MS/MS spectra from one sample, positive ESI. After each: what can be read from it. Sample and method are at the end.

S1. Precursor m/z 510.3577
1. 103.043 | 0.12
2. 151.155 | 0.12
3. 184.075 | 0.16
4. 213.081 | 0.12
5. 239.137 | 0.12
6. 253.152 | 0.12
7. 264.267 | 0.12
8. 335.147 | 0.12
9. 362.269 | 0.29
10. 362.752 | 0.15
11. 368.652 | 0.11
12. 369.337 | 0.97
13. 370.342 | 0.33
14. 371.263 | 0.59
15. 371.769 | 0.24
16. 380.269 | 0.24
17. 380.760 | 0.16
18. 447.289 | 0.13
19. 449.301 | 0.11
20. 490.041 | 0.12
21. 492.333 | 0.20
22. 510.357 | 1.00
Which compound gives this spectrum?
Tentative composition C25H53NO7P+. This scan alone may not settle the call. Observed at 541 s.

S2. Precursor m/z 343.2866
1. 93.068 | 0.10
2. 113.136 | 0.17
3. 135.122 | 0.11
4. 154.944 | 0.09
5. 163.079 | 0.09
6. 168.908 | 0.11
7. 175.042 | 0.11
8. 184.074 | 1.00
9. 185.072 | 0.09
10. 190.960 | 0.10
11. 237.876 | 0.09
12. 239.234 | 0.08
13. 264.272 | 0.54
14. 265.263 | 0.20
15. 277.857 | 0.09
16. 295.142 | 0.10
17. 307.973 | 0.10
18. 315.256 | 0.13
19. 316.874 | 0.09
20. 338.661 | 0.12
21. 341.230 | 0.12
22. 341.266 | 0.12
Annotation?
Losses from the precursor: C2H4 to 315.256. Observed at 516 s.

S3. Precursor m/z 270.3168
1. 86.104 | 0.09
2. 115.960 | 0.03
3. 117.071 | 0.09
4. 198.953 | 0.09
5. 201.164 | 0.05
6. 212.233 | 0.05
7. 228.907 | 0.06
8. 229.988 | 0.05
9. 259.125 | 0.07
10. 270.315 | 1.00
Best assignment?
Tentative composition C18H40N+. This scan alone may not settle the call. Observed at 514 s.

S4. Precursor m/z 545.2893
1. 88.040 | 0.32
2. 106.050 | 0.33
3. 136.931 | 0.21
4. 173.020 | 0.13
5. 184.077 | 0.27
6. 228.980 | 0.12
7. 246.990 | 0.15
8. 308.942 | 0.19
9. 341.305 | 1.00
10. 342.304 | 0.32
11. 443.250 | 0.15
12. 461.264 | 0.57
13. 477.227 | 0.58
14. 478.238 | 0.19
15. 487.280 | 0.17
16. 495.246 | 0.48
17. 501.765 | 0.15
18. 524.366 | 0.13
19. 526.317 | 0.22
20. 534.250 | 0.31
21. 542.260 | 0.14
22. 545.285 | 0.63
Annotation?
Losses from the precursor: C5H8 to 477.227. Low-mass fragments fit 106.050 C3H8NO3+, 88.040 C3H6NO2+. Observed at 482 s.

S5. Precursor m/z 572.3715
1. 86.094 | 0.03
2. 104.107 | 0.22 = C5H14NO+
3. 105.110 | 0.04
4. 125.000 | 0.12 = C2H6O4P+
5. 146.981 | 0.04
6. 155.085 | 0.03
7. 184.073 | 0.89 = C5H15NO4P+
8. 185.076 | 0.10
9. 186.079 | 0.03
10. 258.110 | 0.05 = C8H21NO6P+
11. 390.694 | 0.04
12. 528.107 | 0.03
13. 554.364 | 0.03
14. 572.371 | 1.00 = C30H55NO7P+ precursor
Which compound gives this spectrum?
A weak lead: LPC 22:4, C30H54NO7P, [M+H]+. This scan alone may not settle the call. Confidence 0.69. Observed at 459 s.

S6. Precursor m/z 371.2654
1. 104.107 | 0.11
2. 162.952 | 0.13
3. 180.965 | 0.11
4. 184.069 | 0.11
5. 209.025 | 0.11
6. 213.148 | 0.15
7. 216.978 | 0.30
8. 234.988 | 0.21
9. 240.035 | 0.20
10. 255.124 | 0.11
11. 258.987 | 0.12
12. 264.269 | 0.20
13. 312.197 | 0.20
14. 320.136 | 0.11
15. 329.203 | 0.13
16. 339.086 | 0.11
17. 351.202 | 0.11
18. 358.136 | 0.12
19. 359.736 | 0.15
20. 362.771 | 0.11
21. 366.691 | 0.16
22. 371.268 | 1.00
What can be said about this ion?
Low-mass fragments fit 104.107 C5H14NO+. Possible markers: 104.107 (choline). Observed at 550 s.

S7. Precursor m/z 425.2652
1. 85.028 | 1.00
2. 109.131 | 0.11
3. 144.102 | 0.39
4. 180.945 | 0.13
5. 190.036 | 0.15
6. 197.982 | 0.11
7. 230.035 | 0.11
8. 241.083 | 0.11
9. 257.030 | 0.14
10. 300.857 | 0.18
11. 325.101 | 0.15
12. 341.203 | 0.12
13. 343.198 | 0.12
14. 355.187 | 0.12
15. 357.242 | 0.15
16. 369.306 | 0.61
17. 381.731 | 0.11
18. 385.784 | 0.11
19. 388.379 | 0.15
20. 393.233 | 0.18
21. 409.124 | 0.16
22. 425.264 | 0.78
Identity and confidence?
Tentative composition C22H37N2O6+. Observed at 518 s.

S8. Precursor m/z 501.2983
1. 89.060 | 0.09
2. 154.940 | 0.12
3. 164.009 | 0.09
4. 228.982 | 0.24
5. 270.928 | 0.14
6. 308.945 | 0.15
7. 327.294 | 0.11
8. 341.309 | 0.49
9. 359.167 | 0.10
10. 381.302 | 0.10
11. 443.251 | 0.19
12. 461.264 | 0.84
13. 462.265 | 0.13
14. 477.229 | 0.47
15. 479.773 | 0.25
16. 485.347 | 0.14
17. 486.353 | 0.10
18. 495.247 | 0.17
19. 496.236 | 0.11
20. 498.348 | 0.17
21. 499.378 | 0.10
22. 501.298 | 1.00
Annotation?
Low-mass fragments fit 89.060 C4H9O2+. Observed at 485 s.

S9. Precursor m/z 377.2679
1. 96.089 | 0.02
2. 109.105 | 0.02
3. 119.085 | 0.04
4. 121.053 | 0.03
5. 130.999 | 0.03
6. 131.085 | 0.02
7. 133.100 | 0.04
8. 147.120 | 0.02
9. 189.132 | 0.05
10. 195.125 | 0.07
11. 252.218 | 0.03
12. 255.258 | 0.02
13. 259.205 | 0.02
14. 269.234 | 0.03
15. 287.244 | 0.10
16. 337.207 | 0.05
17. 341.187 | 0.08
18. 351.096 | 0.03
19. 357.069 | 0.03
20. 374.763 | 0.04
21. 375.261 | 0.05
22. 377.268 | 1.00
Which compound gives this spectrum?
Tentative composition C21H38NaO4+. This scan alone may not settle the call. Observed at 531 s.

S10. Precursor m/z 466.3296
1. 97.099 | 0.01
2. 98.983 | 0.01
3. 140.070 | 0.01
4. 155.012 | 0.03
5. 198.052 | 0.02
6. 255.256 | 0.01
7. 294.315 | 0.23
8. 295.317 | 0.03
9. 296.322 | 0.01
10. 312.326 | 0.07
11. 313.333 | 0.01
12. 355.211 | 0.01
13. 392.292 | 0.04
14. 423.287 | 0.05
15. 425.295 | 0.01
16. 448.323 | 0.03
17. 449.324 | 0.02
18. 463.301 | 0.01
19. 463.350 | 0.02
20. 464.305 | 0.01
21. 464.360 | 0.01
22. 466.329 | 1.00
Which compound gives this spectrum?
Composition C23H49NO6P+; not identified further. Observed at 500 s.

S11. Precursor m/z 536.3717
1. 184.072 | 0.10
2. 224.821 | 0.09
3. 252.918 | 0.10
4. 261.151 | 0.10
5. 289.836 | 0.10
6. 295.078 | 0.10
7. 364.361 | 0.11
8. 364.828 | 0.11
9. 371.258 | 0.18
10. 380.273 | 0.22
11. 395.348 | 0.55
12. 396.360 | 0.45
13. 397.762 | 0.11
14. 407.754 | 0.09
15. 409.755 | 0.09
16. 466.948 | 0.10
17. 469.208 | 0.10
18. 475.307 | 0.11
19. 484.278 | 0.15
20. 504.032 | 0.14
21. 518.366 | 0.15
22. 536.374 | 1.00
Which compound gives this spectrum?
Tentative composition C27H55NO7P+. Observed at 549 s.

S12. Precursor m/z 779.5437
1. 184.074 | 0.07
2. 398.259 | 0.14
3. 398.761 | 0.06
4. 401.268 | 1.00
5. 402.270 | 0.28
6. 587.397 | 0.05 = C35H55O7+
7. 587.908 | 0.04
Identity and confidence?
A weak lead: MG 20:4, C23H38O4, [2M+Na]+. This ion alone may not settle the call. Confidence 0.67. Observed at 528 s.

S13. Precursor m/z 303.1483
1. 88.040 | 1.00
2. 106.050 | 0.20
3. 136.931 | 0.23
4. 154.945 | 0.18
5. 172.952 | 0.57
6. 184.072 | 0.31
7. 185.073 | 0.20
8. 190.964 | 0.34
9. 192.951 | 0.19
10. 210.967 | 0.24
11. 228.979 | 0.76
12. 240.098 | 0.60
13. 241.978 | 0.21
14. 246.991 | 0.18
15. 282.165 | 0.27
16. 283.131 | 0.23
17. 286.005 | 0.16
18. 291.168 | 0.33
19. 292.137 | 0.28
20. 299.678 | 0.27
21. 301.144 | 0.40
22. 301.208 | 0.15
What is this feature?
Low-mass fragments fit 106.050 C3H8NO3+, 88.040 C3H6NO2+. Observed at 481 s.

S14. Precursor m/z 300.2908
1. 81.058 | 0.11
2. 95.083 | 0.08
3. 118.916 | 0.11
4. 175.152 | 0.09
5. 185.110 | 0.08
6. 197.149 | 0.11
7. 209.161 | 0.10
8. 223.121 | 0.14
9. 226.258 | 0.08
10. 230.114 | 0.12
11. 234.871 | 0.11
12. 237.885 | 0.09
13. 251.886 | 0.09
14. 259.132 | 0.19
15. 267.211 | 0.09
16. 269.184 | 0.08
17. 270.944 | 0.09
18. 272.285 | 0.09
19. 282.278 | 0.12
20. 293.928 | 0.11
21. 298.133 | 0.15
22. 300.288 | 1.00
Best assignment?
Composition C18H38NO2+; not identified further. This scan alone may not settle the call. Observed at 516 s.

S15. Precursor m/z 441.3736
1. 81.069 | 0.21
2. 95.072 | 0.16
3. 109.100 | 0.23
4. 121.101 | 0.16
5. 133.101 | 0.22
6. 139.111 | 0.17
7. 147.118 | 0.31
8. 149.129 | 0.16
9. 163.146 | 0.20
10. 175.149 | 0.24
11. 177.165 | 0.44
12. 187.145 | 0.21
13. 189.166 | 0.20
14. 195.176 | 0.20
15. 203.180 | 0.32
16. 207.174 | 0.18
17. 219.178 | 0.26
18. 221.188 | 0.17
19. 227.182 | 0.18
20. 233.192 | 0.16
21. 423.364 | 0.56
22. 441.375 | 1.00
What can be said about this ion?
Composition C30H49O2+; not identified further. Observed at 497 s.

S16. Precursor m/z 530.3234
1. 104.106 | 0.01 = C5H14NO+
2. 216.065 | 0.02 = C12H10NO3+
3. 300.112 | 0.01
4. 315.266 | 0.02
5. 358.311 | 0.02 = C24H40NO+
6. 359.314 | 0.01
7. 389.252 | 0.02
8. 389.307 | 0.33
9. 390.311 | 0.06
10. 437.205 | 0.02
11. 469.281 | 0.01
12. 473.221 | 0.01
13. 487.283 | 0.04 = C25H44O7P+ (C2H5N lost)
14. 512.312 | 0.12
15. 513.318 | 0.05
16. 514.321 | 0.02
17. 523.241 | 0.02
18. 527.299 | 0.04
19. 527.381 | 0.06
20. 528.307 | 0.02
21. 528.380 | 0.03
22. 530.325 | 1.00 = C27H49NO7P+ precursor
What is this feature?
A weak lead: LPE 22:4, C27H48NO7P, [M+H]+. This scan alone may not settle the call. Confidence 0.69. Observed at 454 s.

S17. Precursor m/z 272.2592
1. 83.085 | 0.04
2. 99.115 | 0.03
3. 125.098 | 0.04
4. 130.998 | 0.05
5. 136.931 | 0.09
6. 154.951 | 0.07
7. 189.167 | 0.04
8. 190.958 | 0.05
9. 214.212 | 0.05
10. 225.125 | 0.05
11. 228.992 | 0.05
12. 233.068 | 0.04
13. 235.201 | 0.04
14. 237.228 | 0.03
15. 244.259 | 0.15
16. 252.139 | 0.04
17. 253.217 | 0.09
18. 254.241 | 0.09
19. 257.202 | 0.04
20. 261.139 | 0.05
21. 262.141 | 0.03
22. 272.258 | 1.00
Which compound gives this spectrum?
Tentative composition C16H34NO2+. Observed at 460 s.

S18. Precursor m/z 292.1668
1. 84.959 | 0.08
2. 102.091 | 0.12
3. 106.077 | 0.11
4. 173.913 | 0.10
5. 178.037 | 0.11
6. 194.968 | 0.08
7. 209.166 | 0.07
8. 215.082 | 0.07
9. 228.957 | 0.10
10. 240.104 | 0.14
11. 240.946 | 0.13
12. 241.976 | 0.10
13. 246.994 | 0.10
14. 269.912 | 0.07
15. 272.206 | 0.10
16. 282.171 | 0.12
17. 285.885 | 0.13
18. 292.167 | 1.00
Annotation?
Tentative composition C18H23NNaO+. This ion alone may not settle the call. Observed at 480 s.

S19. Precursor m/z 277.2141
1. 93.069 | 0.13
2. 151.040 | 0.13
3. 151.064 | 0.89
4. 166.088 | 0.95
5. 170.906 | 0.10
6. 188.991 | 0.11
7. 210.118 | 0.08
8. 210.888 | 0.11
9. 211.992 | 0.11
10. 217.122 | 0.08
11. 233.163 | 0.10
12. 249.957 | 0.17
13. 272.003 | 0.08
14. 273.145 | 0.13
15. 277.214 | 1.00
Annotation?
Composition C16H30NaO2+; not identified further. This ion alone may not settle the call. Much of the strong signal is not assigned to this ion. Observed at 554 s.

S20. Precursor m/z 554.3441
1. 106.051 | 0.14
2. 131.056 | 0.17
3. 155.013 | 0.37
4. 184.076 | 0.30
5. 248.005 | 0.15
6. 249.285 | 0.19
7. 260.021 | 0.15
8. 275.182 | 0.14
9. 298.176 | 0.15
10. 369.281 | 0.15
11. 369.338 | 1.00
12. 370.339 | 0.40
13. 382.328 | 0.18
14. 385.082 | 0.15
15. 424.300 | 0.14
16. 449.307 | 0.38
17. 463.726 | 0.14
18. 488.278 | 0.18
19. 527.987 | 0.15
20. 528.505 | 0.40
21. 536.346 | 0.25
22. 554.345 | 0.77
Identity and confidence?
Composition C26H53NO9P+; not identified further. This scan alone may not settle the call. Observed at 546 s.

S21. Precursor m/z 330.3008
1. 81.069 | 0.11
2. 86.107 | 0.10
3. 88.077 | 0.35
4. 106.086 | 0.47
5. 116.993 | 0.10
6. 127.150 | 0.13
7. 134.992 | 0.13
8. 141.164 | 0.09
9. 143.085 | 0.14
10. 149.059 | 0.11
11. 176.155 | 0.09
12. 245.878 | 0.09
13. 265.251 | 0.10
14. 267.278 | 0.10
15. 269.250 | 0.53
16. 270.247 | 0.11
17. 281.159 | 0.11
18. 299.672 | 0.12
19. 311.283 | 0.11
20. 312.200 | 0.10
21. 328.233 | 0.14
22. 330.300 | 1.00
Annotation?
Tentative composition C19H40NO3+. Observed at 456 s.

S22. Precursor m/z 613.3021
1. 172.953 | 0.04
2. 184.071 | 0.08
3. 185.129 | 0.06 = C9H17N2O2+
4. 197.766 | 0.04
5. 238.108 | 0.04 = C12H16NO4+
6. 239.117 | 0.06
7. 241.138 | 0.12
8. 285.157 | 0.05 = C12H21N4O4+
9. 299.139 | 0.21 = C17H19N2O3+
10. 327.170 | 1.00 = C19H23N2O3+
11. 328.177 | 0.13 = C16H26NO6+
12. 333.119 | 0.05 = C15H17N4O5+
13. 366.084 | 0.05
14. 424.152 | 0.05 = C22H22N3O6+
15. 428.341 | 0.04
16. 451.886 | 0.04
17. 505.096 | 0.05
18. 536.223 | 0.04
19. 563.337 | 0.04
20. 587.525 | 0.04
21. 596.335 | 0.04
22. 613.295 | 0.08
Annotation?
C35H41N4O6+; most likely C35H40N4O6 as [M+H]+. No structure assigned. Likely class: Tetrapyrroles and derivatives. This scan alone may not settle the call. Confidence 0.76. Observed at 504 s.
Possible structures for C35H40N4O6 [M+H]+ (probability): C=CC1=C(C)C(=C(C)c2[nH]c(C(C)c3[nH]c(C=C4NC(=O)C(C)=C4C=C)c(C)c3CCC(=O)O)c(CCC(=O)O)c2C)NC1=O, p=12%; not listed, p=88%

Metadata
Species: Mus musculus
Mass spectrometer: maXis
Study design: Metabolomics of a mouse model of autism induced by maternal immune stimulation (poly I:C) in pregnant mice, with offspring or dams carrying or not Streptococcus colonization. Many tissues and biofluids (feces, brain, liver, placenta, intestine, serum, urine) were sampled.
Treatment: saline, Streptococcus
Material: fetal intestine
Title: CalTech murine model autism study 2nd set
